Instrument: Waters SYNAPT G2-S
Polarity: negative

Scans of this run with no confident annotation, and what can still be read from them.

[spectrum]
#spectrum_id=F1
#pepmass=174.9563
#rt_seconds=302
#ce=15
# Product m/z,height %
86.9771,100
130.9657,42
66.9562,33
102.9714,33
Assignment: Reads as calcium adduct ion (CaC4H2NO3Na-).

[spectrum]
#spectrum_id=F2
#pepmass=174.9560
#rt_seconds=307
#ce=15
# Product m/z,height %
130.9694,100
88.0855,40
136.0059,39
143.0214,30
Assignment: Best ion formula, uncertain: CH5O6P2-. Some main peaks are unassigned, so the spectrum may be mixed.

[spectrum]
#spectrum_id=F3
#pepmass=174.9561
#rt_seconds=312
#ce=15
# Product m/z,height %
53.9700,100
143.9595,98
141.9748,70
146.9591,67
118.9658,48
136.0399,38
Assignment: Best ion formula, uncertain: CH5O6P2-. Some main peaks are unassigned, so the spectrum may be mixed.

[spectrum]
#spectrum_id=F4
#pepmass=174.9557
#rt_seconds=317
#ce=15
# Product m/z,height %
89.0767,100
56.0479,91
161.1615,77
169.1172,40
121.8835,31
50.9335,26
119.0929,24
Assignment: Best ion formula, uncertain: CH5O6P2-. Some main peaks are unassigned, so the spectrum may be mixed.

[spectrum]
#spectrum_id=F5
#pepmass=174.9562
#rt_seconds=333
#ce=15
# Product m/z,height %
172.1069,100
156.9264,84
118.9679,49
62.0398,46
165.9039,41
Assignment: Best ion formula, uncertain: CH5O6P2-. Some main peaks are unassigned, so the spectrum may be mixed.

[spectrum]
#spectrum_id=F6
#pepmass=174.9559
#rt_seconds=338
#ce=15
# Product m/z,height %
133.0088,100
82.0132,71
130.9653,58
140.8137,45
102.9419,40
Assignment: Best ion formula, uncertain: CH5O6P2-. Some main peaks are unassigned, so the spectrum may be mixed.

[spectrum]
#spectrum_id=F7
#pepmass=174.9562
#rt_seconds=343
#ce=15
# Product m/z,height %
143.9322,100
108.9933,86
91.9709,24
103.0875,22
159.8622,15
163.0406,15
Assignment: Best ion formula, uncertain: CH5O6P2-. Some main peaks are unassigned, so the spectrum may be mixed.

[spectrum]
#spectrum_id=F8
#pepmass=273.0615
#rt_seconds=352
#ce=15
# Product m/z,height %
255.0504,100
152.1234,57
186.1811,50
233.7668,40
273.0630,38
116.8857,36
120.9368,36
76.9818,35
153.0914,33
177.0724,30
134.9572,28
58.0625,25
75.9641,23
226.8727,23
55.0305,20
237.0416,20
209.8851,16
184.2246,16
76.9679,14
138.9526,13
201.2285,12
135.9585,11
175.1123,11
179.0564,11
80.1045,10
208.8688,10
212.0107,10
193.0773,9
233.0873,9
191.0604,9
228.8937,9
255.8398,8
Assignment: Neutral losses: 2 H2O to 237.0416. Formula: undetermined. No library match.

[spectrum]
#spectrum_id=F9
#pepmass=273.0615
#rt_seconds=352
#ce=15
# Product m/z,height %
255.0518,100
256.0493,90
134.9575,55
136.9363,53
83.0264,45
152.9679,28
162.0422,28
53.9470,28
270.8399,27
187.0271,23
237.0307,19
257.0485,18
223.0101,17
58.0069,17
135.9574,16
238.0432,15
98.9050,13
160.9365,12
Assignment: Best ion formula, uncertain: C12H9N4O4-. Some main peaks are unassigned, so the spectrum may be mixed.

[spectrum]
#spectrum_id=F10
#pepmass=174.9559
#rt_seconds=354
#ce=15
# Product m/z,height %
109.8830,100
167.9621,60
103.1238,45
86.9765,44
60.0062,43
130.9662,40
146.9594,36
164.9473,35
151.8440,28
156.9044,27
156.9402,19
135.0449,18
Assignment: Best ion formula, uncertain: CH5O6P2-. Some main peaks are unassigned, so the spectrum may be mixed.

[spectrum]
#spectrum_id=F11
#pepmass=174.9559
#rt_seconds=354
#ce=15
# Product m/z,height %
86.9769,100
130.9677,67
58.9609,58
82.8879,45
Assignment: Best ion formula, uncertain: CH5O6P2-. A better scan would help confirm this. Some main peaks are unassigned, so the spectrum may be mixed.

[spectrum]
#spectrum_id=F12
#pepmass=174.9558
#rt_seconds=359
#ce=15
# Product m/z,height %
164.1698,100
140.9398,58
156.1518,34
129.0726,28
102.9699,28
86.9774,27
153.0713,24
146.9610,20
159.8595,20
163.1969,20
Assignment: Best ion formula, uncertain: CH5O6P2-. Some main peaks are unassigned, so the spectrum may be mixed.

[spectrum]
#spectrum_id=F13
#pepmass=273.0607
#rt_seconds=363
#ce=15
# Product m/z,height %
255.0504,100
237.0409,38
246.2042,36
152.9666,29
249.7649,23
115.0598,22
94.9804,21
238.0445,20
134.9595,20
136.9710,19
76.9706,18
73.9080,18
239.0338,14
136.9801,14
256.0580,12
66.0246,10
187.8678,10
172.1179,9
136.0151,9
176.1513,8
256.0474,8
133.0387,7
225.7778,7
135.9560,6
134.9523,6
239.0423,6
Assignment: Neutral losses: H2O to 255.0504, 2 H2O to 237.0409. Formula: undetermined. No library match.

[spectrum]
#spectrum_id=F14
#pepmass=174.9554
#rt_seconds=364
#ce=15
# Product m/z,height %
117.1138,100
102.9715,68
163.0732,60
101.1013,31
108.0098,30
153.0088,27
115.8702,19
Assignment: Best ion formula, uncertain: CH5O6P2-. Some main peaks are unassigned, so the spectrum may be mixed.

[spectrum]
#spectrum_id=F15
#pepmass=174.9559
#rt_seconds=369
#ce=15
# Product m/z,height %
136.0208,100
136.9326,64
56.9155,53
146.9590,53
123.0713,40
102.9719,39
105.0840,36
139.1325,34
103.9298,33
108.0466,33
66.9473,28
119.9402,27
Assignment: Best ion formula, uncertain: CH5O6P2-. Some main peaks are unassigned, so the spectrum may be mixed.

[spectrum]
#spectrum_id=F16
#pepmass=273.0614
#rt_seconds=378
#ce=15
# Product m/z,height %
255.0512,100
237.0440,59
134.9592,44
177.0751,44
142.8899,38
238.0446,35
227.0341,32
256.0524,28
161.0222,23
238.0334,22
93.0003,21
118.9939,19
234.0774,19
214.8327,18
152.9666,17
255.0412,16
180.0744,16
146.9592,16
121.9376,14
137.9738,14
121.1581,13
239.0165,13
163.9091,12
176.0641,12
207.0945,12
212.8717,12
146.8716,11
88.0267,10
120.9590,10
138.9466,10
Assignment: Neutral losses: H2O to 255.0512, C6H12O6 to 93.0003. Formula: undetermined. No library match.
